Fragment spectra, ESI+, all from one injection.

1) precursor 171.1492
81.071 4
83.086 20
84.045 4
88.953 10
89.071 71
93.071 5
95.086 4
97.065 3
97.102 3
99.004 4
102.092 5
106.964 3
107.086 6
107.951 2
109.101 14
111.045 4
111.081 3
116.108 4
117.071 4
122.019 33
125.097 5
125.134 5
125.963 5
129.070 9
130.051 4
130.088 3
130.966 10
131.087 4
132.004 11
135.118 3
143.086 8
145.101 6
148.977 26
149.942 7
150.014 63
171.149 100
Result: Ion formula probably C9H19N2O+. This spectrum alone may not be enough to confirm it. tR 4.7 min.

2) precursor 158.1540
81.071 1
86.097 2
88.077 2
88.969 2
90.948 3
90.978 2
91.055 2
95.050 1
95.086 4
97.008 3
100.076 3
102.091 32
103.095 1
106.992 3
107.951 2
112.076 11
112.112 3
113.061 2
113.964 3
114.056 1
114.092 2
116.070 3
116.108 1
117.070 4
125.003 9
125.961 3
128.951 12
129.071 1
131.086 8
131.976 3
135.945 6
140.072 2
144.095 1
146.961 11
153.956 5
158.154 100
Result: Ion C9H20NO+, likely [M+H]+ of C9H19NO; structure open. tR 4.6 min.

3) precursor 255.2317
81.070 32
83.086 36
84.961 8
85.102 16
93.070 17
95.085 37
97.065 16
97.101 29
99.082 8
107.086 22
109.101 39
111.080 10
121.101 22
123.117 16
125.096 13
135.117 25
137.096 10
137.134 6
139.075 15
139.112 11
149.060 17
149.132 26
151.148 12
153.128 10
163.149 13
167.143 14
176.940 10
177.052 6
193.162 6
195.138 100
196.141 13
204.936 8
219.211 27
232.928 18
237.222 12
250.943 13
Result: Composition C16H31O2+; not identified further. tR 4.6 min.
Peak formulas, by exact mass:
  237.222 = C16H29O+ (loss of H2O)
  219.211 = C16H27+ (loss of 2 H2O)
  167.143 = C11H19O+ (loss of C5H12O)
  153.128 = C10H17O+ (loss of C6H14O)
  151.148 = C11H19+ (loss of C5H12O2)
  139.112 = C9H15O+ (loss of C7H16O)
  137.096 = C9H13O+ (loss of C7H18O)
  135.117 = C10H15+ (loss of C6H16O2)
  125.096 = C8H13O+ (loss of C8H18O)
  111.080 = C7H11O+ (loss of C9H20O)
  109.101 = C8H13+ (loss of C8H18O2)
  107.086 = C8H11+ (loss of C8H20O2)
  97.101 = C7H13+ (loss of C9H18O2)
  97.065 = C6H9O+ (loss of C10H22O)
  95.085 = C7H11+ (loss of C9H20O2)
  93.070 = C7H9+ (loss of C9H22O2)
  85.102 = C6H13+ (loss of C10H18O2)
  83.086 = C6H11+ (loss of C10H20O2)
  81.070 = C6H9+ (loss of C10H22O2)

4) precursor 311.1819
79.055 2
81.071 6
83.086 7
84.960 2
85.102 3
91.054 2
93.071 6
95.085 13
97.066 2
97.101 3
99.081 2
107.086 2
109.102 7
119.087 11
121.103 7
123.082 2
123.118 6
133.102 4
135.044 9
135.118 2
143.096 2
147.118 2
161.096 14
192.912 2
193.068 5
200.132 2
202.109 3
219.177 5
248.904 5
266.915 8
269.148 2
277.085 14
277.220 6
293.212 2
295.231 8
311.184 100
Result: Ion formula probably C15H28NaO5+. This ion alone may not settle the call. tR 4.7 min.

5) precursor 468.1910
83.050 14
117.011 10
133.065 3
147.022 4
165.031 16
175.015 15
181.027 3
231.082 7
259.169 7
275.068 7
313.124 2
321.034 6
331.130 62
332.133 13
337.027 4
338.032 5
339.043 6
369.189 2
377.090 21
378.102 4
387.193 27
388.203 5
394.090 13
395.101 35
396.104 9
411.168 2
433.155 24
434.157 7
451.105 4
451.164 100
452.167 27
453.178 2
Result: Precursor loses NH3 to 451.164, H2O + NH3 to 433.155. tR 4.6 min.

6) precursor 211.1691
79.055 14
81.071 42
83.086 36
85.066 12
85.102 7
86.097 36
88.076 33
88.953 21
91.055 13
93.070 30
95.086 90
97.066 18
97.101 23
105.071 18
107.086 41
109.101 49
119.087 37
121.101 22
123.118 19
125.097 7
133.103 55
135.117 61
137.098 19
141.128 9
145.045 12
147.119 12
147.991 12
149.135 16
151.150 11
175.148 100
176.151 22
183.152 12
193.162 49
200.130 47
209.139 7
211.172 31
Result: Precursor loses 2 H2O to 175.148. Fragments with one fitting formula: 135.117 C10H15+, 109.101 C8H13+, 107.086 C8H11+, 97.101 C7H13+, 95.086 C7H11+, 93.070 C7H9+, 85.102 C6H13+, 85.066 C5H9O+, 83.086 C6H11+. tR 4.7 min.

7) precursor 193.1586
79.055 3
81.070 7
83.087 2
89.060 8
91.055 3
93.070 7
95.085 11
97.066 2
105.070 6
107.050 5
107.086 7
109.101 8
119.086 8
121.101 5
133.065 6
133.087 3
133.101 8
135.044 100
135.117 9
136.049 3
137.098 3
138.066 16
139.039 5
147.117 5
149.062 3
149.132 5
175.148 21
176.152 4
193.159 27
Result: Composition C13H21O+; not identified further. May be an in-source fragment. Much of the strong signal is not assigned to this ion. tR 4.6 min.

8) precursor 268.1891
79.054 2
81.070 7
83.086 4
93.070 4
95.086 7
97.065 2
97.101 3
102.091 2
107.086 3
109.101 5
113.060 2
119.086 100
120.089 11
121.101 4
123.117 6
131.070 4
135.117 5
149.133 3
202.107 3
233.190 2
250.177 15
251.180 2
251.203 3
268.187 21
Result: Fragments with one fitting formula: 119.086 C9H11+, 95.086 C7H11+, 81.070 C6H9+. tR 4.6 min.

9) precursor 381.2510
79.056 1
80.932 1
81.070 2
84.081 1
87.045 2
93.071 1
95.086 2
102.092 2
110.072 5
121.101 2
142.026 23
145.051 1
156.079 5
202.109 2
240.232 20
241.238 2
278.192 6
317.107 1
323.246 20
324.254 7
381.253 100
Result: Tentatively Lauramidopropyl betaine, CCCCCCCCCCCC(=O)NCCC[N+](C)(C)CC(=O)[O-] or a related isomer (C19H38N2O3, [M+K]+). This ion alone may not settle the call. tR 4.7 min.
Peak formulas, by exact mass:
  381.253 = precursor
  324.254 = C19H34NO3+ (loss of H4KN)
  323.246 = C17H36KN2O+ (loss of C2H2O2)
  240.232 = C15H30NO+ (loss of C4H8KNO2)
  156.079 = C6H15KNO+
  142.026 = C4H9KNO2+
  102.092 = C5H12NO+
  95.086 = C7H11+
  87.045 = C4H7O2+
  84.081 = C5H10N+
  81.070 = C6H9+

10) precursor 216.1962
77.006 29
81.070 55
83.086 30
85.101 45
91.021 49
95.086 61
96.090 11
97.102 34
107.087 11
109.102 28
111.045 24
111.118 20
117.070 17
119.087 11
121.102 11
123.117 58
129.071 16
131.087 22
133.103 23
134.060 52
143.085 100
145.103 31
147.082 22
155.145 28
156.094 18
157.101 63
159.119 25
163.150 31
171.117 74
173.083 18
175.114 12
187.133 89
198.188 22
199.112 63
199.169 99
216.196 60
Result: Composition C12H26NO2+; not identified further. Much of the strong signal is not assigned to this ion. tR 4.7 min.

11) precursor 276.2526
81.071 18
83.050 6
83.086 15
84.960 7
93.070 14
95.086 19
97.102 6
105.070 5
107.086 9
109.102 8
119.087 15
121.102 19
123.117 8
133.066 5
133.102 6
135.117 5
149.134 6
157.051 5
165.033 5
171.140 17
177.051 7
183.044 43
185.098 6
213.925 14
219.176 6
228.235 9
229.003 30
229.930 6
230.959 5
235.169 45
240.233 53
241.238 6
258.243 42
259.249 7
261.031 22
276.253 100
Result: Ion C15H34NO3+, likely [M+H]+ of C15H33NO3; structure open. tR 4.7 min.

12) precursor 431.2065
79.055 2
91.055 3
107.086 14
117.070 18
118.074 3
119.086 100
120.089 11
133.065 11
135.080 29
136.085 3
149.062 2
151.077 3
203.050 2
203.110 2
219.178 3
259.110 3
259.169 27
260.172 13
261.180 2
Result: Ion formula probably C24H31O7+. tR 4.5 min.
Peak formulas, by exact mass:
  259.169 = C17H23O2+ (loss of C7H8O5)
  135.080 = C9H11O+
  133.065 = C9H9O+
  119.086 = C9H11+
  117.070 = C9H9+
  107.086 = C8H11+

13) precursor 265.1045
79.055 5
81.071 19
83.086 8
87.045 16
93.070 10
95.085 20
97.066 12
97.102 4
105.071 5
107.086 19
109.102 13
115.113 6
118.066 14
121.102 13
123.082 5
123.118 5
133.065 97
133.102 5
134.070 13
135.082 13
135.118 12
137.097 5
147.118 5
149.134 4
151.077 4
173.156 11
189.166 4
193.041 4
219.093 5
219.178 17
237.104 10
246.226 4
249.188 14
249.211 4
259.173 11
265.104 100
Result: Fragments with one fitting formula: 107.086 C8H11+, 95.085 C7H11+, 93.070 C7H9+, 87.045 C4H7O2+, 83.086 C6H11+. tR 4.5 min.

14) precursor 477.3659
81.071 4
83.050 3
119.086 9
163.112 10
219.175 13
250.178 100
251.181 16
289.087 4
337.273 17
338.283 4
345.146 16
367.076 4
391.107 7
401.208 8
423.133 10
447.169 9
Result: Tentatively 13-aminotridec-8-enoic acid, NCCCCC=CCCCCCCC(=O)O or a related isomer (C13H25NO2, [2M+Na]+). This ion alone may not settle the call. tR 4.6 min.
Peak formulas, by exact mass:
  337.273 = C21H37O3+ (loss of C5H13N2NaO)
  250.178 = C13H25NNaO2+
  219.175 = C15H23O+
  163.112 = C11H15O+
  119.086 = C9H11+

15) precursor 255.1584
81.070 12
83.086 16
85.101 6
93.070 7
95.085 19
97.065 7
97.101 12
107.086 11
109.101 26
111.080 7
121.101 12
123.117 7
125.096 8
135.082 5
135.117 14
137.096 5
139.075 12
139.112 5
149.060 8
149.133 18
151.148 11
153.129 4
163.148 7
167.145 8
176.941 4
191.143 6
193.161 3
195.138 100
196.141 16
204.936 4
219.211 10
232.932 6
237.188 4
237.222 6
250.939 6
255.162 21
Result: Ion C14H23O4+, likely [M+H]+ of C14H22O4; structure open. tR 4.7 min.
Peak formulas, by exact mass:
  255.162 = precursor
  195.138 = C12H19O2+ (loss of C2H4O2)
  191.143 = C13H19O+ (loss of CH2O2 + H2O)
  163.148 = C12H19+ (loss of C2H4O4)
  151.148 = C11H19+ (loss of C3H4O4)
  149.133 = C11H17+ (loss of C3H6O4)
  139.112 = C9H15O+ (loss of C5H8O3)
  139.075 = C8H11O2+ (loss of C6H12O2)
  137.096 = C9H13O+ (loss of C5H10O3)
  135.117 = C10H15+ (loss of C4H8O4)
  125.096 = C8H13O+ (loss of C6H10O3)
  111.080 = C7H11O+ (loss of C7H12O3)
  109.101 = C8H13+ (loss of C6H10O4)
  107.086 = C8H11+ (loss of C6H12O4)
  97.101 = C7H13+ (loss of C7H10O4)
  97.065 = C6H9O+ (loss of C8H14O3)
  95.085 = C7H11+ (loss of C7H12O4)
  93.070 = C7H9+ (loss of C7H14O4)
  85.101 = C6H13+ (loss of C8H10O4)
  83.086 = C6H11+ (loss of C8H12O4)
  81.070 = C6H9+ (loss of C8H14O4)

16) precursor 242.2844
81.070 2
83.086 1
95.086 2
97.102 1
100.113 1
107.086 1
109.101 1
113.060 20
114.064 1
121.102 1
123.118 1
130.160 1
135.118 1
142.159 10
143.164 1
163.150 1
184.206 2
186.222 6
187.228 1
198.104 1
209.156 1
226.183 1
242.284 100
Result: Likely Tetrabutylammonium, CCCC[N+](CCCC)(CCCC)CCCC (C16H36N, [M]+). tR 4.6 min.

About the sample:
Organisms in the study include: Homo sapiens, Propionibacterium acnes
Instrument: Q Exactive
Study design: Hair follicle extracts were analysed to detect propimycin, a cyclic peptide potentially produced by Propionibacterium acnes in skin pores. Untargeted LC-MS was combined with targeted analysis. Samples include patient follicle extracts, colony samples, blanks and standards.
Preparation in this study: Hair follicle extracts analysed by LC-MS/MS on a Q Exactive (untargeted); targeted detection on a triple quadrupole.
Study: hair follicles propimycin detection
